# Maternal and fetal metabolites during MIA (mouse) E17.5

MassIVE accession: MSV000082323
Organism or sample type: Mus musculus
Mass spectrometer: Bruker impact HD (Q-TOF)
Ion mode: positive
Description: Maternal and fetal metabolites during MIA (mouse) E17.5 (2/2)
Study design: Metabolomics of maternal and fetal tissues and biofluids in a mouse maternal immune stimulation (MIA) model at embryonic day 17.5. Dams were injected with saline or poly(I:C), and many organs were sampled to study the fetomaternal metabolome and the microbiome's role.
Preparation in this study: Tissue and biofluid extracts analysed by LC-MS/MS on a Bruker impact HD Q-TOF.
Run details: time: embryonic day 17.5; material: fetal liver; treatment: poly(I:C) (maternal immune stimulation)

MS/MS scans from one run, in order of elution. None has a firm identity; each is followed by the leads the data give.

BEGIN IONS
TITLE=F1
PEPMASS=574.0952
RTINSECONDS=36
85.0261 12
97.0292 14 C5H5O2+
136.0630 100
137.0621 13
145.0501 18
325.1112 22
348.0724 32
428.0422 32 C15H16N3O8P2+ (loss of CH10N2O6)
524.0417 13
574.0934 78 C16H26N5O14P2+ precursor
END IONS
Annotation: [M+H]+ of C16H25N5O14P2; a weak lead is CC1OC(OP(=O)(O)OP(=O)(O)OCC2OC(n3cnc4c(N)ncnc43)C(O)C2O)C(O)C(O)C1O or something close to it. Class: Purine nucleotides.
Ranked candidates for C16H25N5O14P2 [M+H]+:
24% CC1OC(OP(=O)(O)OP(=O)(O)OCC2OC(n3cnc4c(N)ncnc43)C(O)C2O)C(O)C(O)C1O
22% COC1OC(COP(=O)(O)OP(=O)(O)OCC2OC(n3cnc4c(N)ncnc43)C(O)C2O)C(O)C1O
6% Nc1ncnc2c1ncn2C1OC(COP(=O)(O)OP(=O)(O)C2OC(CO)C(O)C(O)C2O)C(O)C1O
4% CC(OP(=O)(OCC1OC(n2cnc3c(N)ncnc32)C(O)C1O)OP(=O)(O)O)C(O)C(O)C(O)C=O
44% none of these

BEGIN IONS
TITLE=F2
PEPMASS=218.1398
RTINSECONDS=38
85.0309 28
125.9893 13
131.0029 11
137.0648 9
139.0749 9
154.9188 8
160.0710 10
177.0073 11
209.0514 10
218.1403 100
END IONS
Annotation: Composition C10H20NO4+; not identified further. This scan alone may not settle the call.

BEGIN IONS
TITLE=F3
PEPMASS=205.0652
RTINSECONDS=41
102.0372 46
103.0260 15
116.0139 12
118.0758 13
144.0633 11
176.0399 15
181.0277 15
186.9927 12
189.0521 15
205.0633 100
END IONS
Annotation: Composition C7H13N2O3S+; not identified further. This scan alone may not settle the call.

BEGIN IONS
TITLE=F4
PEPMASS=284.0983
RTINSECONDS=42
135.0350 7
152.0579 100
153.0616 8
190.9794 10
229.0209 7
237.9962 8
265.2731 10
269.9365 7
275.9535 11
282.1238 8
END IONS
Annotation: C10H14N5O5+; most likely C10H13N5O5 as [M+H]+. No structure assigned.
Ranked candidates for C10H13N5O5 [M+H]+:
9% Guanosine, Nc1nc2c(ncn2C2OC(CO)C(O)C2O)c(=O)[nH]1
3% Nc1nc2c(ncn2C2(O)COC(CO)C2O)c(=O)[nH]1
88% none of these

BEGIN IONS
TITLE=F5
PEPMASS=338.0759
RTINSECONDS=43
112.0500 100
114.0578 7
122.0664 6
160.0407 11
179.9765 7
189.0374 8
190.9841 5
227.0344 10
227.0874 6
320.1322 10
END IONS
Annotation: By mass alone: 112.0500 C4H6N3O+.

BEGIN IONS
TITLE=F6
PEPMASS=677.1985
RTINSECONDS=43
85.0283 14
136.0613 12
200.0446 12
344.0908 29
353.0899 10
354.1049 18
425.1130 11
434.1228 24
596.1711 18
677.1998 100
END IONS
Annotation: Mass differences fit C12H20O10 to 353.0899. By mass alone: 85.0283 C4H5O2+.

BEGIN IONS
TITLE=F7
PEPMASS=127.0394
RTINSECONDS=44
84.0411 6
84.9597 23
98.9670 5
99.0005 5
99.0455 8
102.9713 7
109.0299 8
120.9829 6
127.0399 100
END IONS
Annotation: Likely inorganic or metal-containing ion.

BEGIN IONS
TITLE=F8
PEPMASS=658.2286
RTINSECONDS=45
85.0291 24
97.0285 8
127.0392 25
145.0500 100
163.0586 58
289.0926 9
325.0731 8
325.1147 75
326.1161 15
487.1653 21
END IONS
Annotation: By mass alone: 85.0291 C4H5O2+.

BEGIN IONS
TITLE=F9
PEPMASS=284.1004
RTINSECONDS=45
135.0332 7
136.0615 8
152.0569 100 C5H6N5O+ (loss of C5H8O4)
153.0604 7
173.0140 7
191.9696 7
228.0549 7
237.0767 15
262.9701 5
284.1027 15
END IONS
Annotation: C10H14N5O5+; most likely C10H13N5O5 as [M+H]+. No structure assigned. This scan alone may not settle the call.

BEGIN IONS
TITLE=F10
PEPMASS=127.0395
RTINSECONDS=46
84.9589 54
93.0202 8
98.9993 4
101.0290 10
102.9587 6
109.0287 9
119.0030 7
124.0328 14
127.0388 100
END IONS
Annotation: Tentative composition C6H7O3+.

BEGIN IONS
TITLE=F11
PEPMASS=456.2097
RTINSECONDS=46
210.1107 12
230.1440 14
258.1336 14 C12H20NO5+ (loss of C6H14O7)
276.1119 12
276.1446 79 C12H22NO6+ (loss of C6H12O6)
277.1479 25
326.9719 12
382.0826 11
438.1999 100 C18H32NO11+ (loss of H2O)
456.2075 24 C18H34NO12+ precursor
END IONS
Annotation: C18H34NO12+; most likely C18H33NO12 as [M+H]+. No structure assigned. This scan alone may not settle the call.
Ranked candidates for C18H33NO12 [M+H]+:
26% CC(C)CC(NCC1(O)OCC(O)C(OC2OC(CO)C(O)C(O)C2O)C1O)C(=O)O
16% CC(C)CC(NCC1(O)OC(CO)C(OC2OC(CO)C(O)C(O)C2O)C1O)C(=O)O
58% none of these

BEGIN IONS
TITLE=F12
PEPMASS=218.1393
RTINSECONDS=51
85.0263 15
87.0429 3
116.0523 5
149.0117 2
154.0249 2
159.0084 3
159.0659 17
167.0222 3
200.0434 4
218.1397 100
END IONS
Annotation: Composition C10H20NO4+; not identified further.

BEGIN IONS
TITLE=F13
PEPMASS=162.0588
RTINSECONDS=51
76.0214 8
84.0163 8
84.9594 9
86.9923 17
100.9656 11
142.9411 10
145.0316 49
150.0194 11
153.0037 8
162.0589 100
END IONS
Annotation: C6H12NO2S+; most likely C6H11NO2S as [M+H]+. No structure assigned.

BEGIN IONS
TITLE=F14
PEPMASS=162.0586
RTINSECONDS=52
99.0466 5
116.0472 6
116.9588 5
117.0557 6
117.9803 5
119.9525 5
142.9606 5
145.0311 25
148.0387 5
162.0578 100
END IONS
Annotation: [M+H]+ of C6H11NO2S; best candidate, uncertain: S-allyl-L-cysteine, C=CCSCC(N)C(=O)O.

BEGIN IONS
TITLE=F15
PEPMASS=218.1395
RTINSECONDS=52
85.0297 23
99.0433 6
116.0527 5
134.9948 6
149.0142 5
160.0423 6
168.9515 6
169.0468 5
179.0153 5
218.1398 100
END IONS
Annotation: Composition C10H20NO4+; not identified further.

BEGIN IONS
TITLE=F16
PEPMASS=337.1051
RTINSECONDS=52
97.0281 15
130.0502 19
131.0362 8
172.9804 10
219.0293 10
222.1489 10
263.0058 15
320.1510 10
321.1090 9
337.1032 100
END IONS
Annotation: By mass alone: 130.0502 C5H8NO3+.

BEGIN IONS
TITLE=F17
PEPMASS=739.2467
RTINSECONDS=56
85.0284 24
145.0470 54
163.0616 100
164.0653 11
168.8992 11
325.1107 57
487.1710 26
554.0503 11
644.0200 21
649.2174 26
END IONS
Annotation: By mass alone: 85.0284 C4H5O2+.

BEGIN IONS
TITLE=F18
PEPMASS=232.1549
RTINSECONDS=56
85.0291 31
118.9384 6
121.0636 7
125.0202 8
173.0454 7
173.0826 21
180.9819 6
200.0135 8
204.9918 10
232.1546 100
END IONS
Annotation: Composition C11H22NO4+; not identified further.

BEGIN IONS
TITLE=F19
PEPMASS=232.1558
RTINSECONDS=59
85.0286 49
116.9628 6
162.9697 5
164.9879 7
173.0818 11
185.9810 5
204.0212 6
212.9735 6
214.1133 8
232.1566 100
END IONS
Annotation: Mass differences fit C3H9N to 173.0818. By mass alone: 85.0286 C4H5O2+.

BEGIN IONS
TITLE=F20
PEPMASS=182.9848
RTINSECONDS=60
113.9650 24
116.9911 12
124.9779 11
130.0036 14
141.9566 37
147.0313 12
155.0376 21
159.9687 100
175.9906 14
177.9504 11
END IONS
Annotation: Likely inorganic or metal-containing ion. This scan alone may not settle the call.

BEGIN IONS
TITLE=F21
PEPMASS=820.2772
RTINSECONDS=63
108.0251 14
109.0291 19 C6H5O2+
127.0410 19
137.0445 36 C4H9O5+
145.0508 54
163.0611 81 C6H11O5+
325.1171 100 C15H19NO7+•
326.1147 16 C19H18O5+•
487.1732 39
811.2794 20
END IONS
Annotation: Tentative composition C31H50NO24+. This scan alone may not settle the call.

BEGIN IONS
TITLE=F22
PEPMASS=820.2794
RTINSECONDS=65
127.0441 18
137.0445 19 C4H9O5+
145.0503 68 C6H9O4+
152.0560 19 C4H10NO5+
163.0589 46
284.0992 22 C9H18NO9+
325.1103 100 C22H15NO2+•
326.1174 21 C22H16NO2+
487.1606 44
649.2193 21 C24H41O20+ (loss of C7H9NO4)
END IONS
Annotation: Tentative composition C31H50NO24+. This scan alone may not settle the call.

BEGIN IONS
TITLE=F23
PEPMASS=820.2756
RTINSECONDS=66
85.0284 20 C4H5O2+
127.0444 11
145.0504 44 C6H9O4+
163.0608 48 C6H11O5+
291.0664 14 C18H11O4+
325.1154 100
326.1208 12
487.1676 38 C18H31O15+
489.1610 13 C21H29O13+
522.1711 10
END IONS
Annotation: Tentative composition C31H50NO24+.

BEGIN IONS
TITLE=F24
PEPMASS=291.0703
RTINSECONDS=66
98.9772 11
136.0586 6
143.0741 7
155.0307 6
159.0282 100 C5H4N4NaO+ (loss of C5H8O4)
160.0362 7
166.0883 7
244.0231 7
276.1349 6
291.0694 67 C10H12N4NaO5+ precursor
END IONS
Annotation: [M+Na]+ of C10H12N4O5, probably Inosine, O=c1nc[nH]c2c1ncn2C1OC(CO)C(O)C1O. Class: Purine nucleosides. Another ion of the same compound would help confirm this.

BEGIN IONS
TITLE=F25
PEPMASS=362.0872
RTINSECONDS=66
85.0279 24 C4H5O2+
136.0602 100 C4H10NO4+
137.0732 28
152.0484 12
184.0574 21
193.0110 18
212.8017 18
220.0686 12
228.9779 12 C7H4NO6P+•
362.0850 29 C11H17N5O7P+ precursor
END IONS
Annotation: Tentative composition C11H17N5O7P+. This scan alone may not settle the call.
Ranked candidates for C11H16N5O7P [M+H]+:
8% COP(=O)(O)OCC1OC(n2cnc3c(N)ncnc32)C(O)C1O
6% COCC1OC(n2cnc3c(N)ncnc32)C(O)C1OP(=O)(O)O
3% Nc1ncnc2c1ncn2C1OC(COP(=O)(O)CO)C(O)C1O
3% 2'-O-methyladenosine 5'-monophosphate, COC1C(O)C(COP(=O)(O)O)OC1n1cnc2c(N)ncnc21
3% COC1C(OP(=O)(O)O)C(CO)OC1n1cnc2c(N)ncnc21
77% none of these

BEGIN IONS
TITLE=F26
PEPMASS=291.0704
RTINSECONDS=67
136.0609 12 C4H10NO4+ (loss of C6H2N3NaO)
156.0467 10
158.9998 12
159.0256 100 C4H8NaO5+ (loss of C6H4N4)
160.0327 14
161.0264 12
197.0125 12
230.1270 10
274.0560 14
291.0706 68 C10H12N4NaO5+ precursor
END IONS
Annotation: [M+Na]+ of C10H12N4O5, probably Inosine, O=c1nc[nH]c2c1ncn2C1OC(CO)C(O)C1O. Class: Purine nucleosides. Another ion of the same compound would help confirm this.

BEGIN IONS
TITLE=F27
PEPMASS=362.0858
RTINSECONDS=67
97.0273 32 C3H3N3O+•
119.0370 8
136.0615 100
140.0643 10
152.0593 14
209.9929 11
215.0051 8
233.0868 10
266.9318 15
362.0834 84 C11H17N5O7P+ precursor
END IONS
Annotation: C11H17N5O7P+; most likely C11H16N5O7P as [M+H]+. No structure assigned.
Ranked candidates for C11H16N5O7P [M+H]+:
13% COP(=O)(O)OCC1OC(n2cnc3c(N)ncnc32)C(O)C1O
10% COCC1OC(n2cnc3c(N)ncnc32)C(O)C1OP(=O)(O)O
5% Nc1ncnc2c1ncn2C1OC(COP(=O)(O)CO)C(O)C1O
5% 2'-O-methyladenosine 5'-monophosphate, COC1C(O)C(COP(=O)(O)O)OC1n1cnc2c(N)ncnc21
4% COC1C(OP(=O)(O)O)C(CO)OC1n1cnc2c(N)ncnc21
63% none of these

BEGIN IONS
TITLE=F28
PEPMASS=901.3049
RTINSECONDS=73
127.0398 17 C6H7O3+
145.0495 66 C6H9O4+
163.0593 59 C6H11O5+
166.0864 14
325.0876 15 C22H13O3+
325.1146 100 C12H21O10+
487.1672 22 C18H31O15+
649.2289 16
650.2136 12
811.2737 17 C30H51O25+ (loss of C3H6O3)
END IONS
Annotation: C33H57O28+; most likely C33H56O28 as [M+H]+. No structure assigned. This scan alone may not settle the call.
Ranked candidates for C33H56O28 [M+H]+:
10% OC1COC(OCC2OC(OC3C(COC4OCC(O)C(O)C4O)OC(OC4C(COC5OCC(O)C(O)C5O)OC(O)C(O)C4O)C(O)C3O)C(O)C(O)C2O)C(O)C1O
7% OCC1OC(O)C(OC2OCC(O)C(O)C2O)C(OC2OC(CO)C(O)C(OC3OC(CO)C(OC4OCC(O)C(O)C4O)C(O)C3O)C2OC2OCC(O)C(O)C2O)C1O
7% OCC1OC(OC2C(O)OC(CO)C(O)C2OC2OC(CO)C(O)C(OC3OCC(O)C(O)C3O)C2OC2OCC(O)C(O)C2O)C(O)C(OC2OCC(O)C(O)C2O)C1O
6% OCC1OC(OC2C(O)C(CO)OC(OC3C(O)COC(OC4COC(OC5C(CO)OC(O)C(OC6OCC(O)C(O)C6O)C5O)C(O)C4O)C3O)C2O)C(O)C(O)C1O
4% OCC1OC(OC2C(OCC3OC(OC4C(CO)OC(O)C(O)C4O)C(O)C(O)C3OC3OC(COC4OCC(O)C(O)C4O)C(O)C(O)C3O)OCC(O)C2O)C(O)C1O
66% none of these

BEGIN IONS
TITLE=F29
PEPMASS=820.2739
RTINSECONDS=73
85.0268 15
127.0374 18
145.0500 70 C6H9O4+
146.0563 15
163.0607 94 C6H11O5+
325.1145 100 C12H21O10+
487.1644 52 C18H31O15+
488.1660 21
649.2049 24 C20H41O23+ (loss of C11H9NO)
650.2269 20
END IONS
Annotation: C31H50NO24+; most likely C31H46O24 as [M+NH4]+. No structure assigned.

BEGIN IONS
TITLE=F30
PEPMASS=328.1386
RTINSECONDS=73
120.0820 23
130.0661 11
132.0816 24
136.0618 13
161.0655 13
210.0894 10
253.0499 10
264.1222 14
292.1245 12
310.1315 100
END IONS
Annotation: Tentative composition C15H22NO7+.

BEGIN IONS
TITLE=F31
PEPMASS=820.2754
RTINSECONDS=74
85.0262 16
127.0365 30
145.0506 83 C6H9O4+
163.0609 94 C6H11O5+
325.1140 100 C12H21O10+
326.1190 25
472.9370 13
487.1748 39
649.2186 34 C24H41O20+ (loss of C7H9NO4)
650.2323 15
END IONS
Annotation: C31H50NO24+; most likely C31H46O24 as [M+NH4]+. No structure assigned.

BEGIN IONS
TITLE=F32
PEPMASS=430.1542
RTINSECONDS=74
115.0376 6
136.0622 100 C5H6N5+
137.0463 53 C5H5N4O+
138.0501 6
263.0020 6
268.0751 12
372.1228 6
407.0441 6
408.0020 9
430.1604 59 C16H24N5O9+ precursor
END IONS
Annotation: C16H24N5O9+; most likely C16H23N5O9 as [M+H]+. No structure assigned. This scan alone may not settle the call.

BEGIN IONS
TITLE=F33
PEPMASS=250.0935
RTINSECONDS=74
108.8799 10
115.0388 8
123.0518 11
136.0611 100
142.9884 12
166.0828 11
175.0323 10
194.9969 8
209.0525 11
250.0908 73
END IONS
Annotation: Tentative formulas, best first: C9H16NO7+ (49% of fragment height). By mass alone: 115.0388 C5H7O3+.

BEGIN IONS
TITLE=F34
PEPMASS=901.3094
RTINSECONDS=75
127.0410 11
145.0504 70 C6H9O4+
163.0588 40
289.0912 15 C12H17O8+
325.1154 100 C12H21O10+
326.1188 15
487.1670 33 C18H31O15+
568.1866 24
649.2120 12
811.2798 11
END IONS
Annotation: C33H57O28+; most likely C33H56O28 as [M+H]+. No structure assigned. This scan alone may not settle the call.
Ranked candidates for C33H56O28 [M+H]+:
10% OC1COC(OCC2OC(OC3C(COC4OCC(O)C(O)C4O)OC(OC4C(COC5OCC(O)C(O)C5O)OC(O)C(O)C4O)C(O)C3O)C(O)C(O)C2O)C(O)C1O
7% OCC1OC(O)C(OC2OCC(O)C(O)C2O)C(OC2OC(CO)C(O)C(OC3OC(CO)C(OC4OCC(O)C(O)C4O)C(O)C3O)C2OC2OCC(O)C(O)C2O)C1O
7% OCC1OC(OC2C(O)OC(CO)C(O)C2OC2OC(CO)C(O)C(OC3OCC(O)C(O)C3O)C2OC2OCC(O)C(O)C2O)C(O)C(OC2OCC(O)C(O)C2O)C1O
6% OCC1OC(OC2C(O)C(CO)OC(OC3C(O)COC(OC4COC(OC5C(CO)OC(O)C(OC6OCC(O)C(O)C6O)C5O)C(O)C4O)C3O)C2O)C(O)C(O)C1O
4% OCC1OC(OC2C(OCC3OC(OC4C(CO)OC(O)C(O)C4O)C(O)C(O)C3OC3OC(COC4OCC(O)C(O)C4O)C(O)C(O)C3O)OCC(O)C2O)C(O)C1O
66% none of these
